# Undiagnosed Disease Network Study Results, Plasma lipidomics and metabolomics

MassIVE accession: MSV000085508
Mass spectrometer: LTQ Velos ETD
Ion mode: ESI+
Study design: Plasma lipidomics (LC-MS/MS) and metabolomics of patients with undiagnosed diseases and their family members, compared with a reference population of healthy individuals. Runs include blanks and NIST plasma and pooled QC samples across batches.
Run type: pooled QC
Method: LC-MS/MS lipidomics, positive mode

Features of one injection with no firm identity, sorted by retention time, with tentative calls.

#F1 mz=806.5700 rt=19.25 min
146.9823=506 C2H5NaO4P+
184.0740=98
465.2393=31
467.2552=11
601.5210=284 C39H69O4+
623.5032=999
747.4957=575 C41H73NaO8P+ (C3H9N lost)
806.5701=368 C44H82NNaO8P+ precursor
Result: Likely the lipid PC 36:3 (C44H82NO8P, [M+Na]+).

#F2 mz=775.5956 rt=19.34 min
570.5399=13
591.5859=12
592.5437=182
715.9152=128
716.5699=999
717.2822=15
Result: Likely the lipid PC 34:2 (C42H80NO8P, [M+NH4]+). This scan alone may not settle the call.

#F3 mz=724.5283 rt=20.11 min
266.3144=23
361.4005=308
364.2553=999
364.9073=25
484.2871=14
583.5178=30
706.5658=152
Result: Ion formula probably C41H75NO7P+.

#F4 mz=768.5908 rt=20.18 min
184.0441=999
502.4243=77
506.4450=24
584.6816=10
627.5751=274 C42H75O3+ (C2H8NO4P lost)
707.5584=58
708.5407=603
709.5536=208 C42H78O6P+ (C2H5NO lost)
Result: Ion formula probably C44H83NO7P+. This scan alone may not settle the call.

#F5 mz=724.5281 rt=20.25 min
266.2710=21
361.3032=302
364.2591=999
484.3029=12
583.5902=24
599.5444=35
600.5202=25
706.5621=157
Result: Ion formula probably C41H75NO7P+.

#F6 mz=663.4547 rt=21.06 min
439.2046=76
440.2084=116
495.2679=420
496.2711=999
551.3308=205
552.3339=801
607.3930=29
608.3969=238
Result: Likely Tris(2,4-di-tert-butylphenyl)phosphate, CC(C)(C)c1ccc(OP(=O)(Oc2ccc(C(C)(C)C)cc2C(C)(C)C)Oc2ccc(C(C)(C)C)cc2C(C)(C)C)c(C(C)(C)C)c1 (C42H63O4P, [M+H]+).

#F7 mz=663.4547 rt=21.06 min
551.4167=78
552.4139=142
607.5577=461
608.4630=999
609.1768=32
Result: The ion is C42H64O4P+. This scan alone may not settle the call. Some main peaks are unassigned, so the spectrum may be mixed.

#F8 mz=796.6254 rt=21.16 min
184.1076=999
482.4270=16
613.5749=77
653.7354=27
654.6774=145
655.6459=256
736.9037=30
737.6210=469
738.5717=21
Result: Ion formula probably C46H87NO7P+. This scan alone may not settle the call.

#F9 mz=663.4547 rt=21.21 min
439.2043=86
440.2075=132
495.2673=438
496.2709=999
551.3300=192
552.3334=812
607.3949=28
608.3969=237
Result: Likely Tris(2,4-di-tert-butylphenyl)phosphate, CC(C)(C)c1ccc(OP(=O)(Oc2ccc(C(C)(C)C)cc2C(C)(C)C)Oc2ccc(C(C)(C)C)cc2C(C)(C)C)c(C(C)(C)C)c1 (C42H63O4P, [M+H]+).

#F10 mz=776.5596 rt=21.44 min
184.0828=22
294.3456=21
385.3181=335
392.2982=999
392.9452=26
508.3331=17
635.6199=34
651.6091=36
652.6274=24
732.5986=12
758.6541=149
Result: Ion formula probably C45H79NO7P+. This scan alone may not settle the call.

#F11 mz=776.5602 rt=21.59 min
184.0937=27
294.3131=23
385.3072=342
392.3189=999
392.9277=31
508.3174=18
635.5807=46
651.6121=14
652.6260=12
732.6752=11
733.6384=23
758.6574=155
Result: The ion is C45H79NO7P+. This scan alone may not settle the call.

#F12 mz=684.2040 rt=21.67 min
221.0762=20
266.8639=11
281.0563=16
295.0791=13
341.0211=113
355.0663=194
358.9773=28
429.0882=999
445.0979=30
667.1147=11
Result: Likely siloxane background ion. This scan alone may not settle the call.

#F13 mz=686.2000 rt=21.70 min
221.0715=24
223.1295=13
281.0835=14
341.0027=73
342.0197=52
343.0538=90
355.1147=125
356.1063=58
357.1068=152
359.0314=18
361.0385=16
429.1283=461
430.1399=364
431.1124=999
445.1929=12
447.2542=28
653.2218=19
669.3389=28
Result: Likely siloxane background ion. This scan alone may not settle the call.

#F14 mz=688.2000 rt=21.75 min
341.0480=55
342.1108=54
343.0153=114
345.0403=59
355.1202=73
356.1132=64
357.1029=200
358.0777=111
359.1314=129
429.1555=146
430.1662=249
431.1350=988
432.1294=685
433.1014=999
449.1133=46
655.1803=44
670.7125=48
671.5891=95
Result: Ranked ion formulas (unconfirmed): C34H35NNaO13+ (93% of fragment height).

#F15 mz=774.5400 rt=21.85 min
184.0740=312
185.0463=61
414.2703=66
463.2151=24
481.2628=36
633.5428=167
651.5786=83
731.5364=999 C42H77NaO6P+ (HNCO lost)
Result: Tentatively the lipid LPE 38:5 (C43H78NO7P, [M+Na]+). This scan alone may not settle the call.

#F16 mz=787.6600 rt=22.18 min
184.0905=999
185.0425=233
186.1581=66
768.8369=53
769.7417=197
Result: Ion formula probably C45H90N2O6P+. The selected precursor is its M+2 isotope peak.

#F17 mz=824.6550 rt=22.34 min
184.0365=999 C4H11NO5P+
185.0314=17
551.4720=19
640.7090=19
641.7045=61
763.7222=11
764.6367=299
765.5926=619
794.4573=28
795.1337=32
795.7576=23
Result: C48H91NO7P+; most likely C48H90NO7P as [M+H]+. No structure assigned. This scan alone may not settle the call.

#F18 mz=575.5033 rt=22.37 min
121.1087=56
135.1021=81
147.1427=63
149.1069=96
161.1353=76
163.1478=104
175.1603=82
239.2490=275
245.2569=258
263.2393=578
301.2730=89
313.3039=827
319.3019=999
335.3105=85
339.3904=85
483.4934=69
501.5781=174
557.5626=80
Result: Ion formula probably C37H67O4+.

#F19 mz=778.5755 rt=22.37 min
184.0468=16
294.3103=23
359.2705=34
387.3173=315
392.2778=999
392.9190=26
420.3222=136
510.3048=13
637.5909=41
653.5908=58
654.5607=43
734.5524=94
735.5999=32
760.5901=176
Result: Ion formula probably C45H81NO7P+.

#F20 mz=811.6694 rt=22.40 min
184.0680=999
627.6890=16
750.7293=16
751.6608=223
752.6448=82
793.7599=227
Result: Ion formula probably C47H92N2O6P+. This scan alone may not settle the call.

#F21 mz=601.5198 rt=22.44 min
93.0699=93 C7H9+
95.0855=380 C7H11+
97.1012=117 C7H13+
107.0857=94 C8H11+
109.1014=271 C8H13+
121.1015=196 C9H13+
123.1172=156 C9H15+
133.1016=61 C10H13+
135.1173=194 C10H15+
137.1330=95 C10H17+
149.1330=108 C11H17+
163.1487=75 C12H19+
245.2272=67 C18H29+
263.2379=186 C18H31O+
265.2534=96 C18H33O+
527.4844=125 C36H63O2+ (C3H6O2 lost)
545.4948=192 C36H65O3+ (C3H4O lost)
601.5208=999 C39H69O4+ precursor
Result: Ion formula probably C39H69O4+.

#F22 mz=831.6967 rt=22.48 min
125.0001=41 C2H6O4P+
184.0739=999 C5H15NO4P+
Result: C47H96N2O7P+; most likely C47H95N2O7P as [M+H]+. No structure assigned.

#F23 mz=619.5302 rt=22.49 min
95.0857=351 C7H11+
97.1013=211 C7H13+
109.1015=317 C8H13+
111.1171=125 C8H15+
121.1016=214 C9H13+
123.1173=181 C9H15+
133.1017=123 C10H13+
135.1173=205 C10H15+
137.1330=122 C10H17+
147.1175=127 C11H15+
149.1331=157 C11H17+
161.1332=117 C12H17+
263.2380=122 C18H31O+
509.4734=124 C36H61O+ (C3H10O4 lost)
527.4846=780 C36H63O2+ (C3H8O3 lost)
545.4951=739 C36H65O3+ (C3H6O2 lost)
601.5214=518 C39H69O4+ (H2O lost)
619.5320=999 C39H71O5+ precursor
Result: Ion formula probably C39H71O5+.

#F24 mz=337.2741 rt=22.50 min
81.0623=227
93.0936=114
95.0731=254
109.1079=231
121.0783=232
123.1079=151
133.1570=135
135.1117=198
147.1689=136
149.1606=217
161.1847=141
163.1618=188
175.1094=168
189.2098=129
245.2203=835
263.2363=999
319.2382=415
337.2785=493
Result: Ion formula probably C21H37O3+. Some main peaks are unassigned, so the spectrum may be mixed.

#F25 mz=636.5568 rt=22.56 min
283.2753=20
309.3368=13
337.2685=250
339.3043=322 C25H39+
353.3685=13
601.5523=977
619.5336=999 C39H71O5+ (NH3 lost)
Result: Ion formula probably C39H74NO5+.
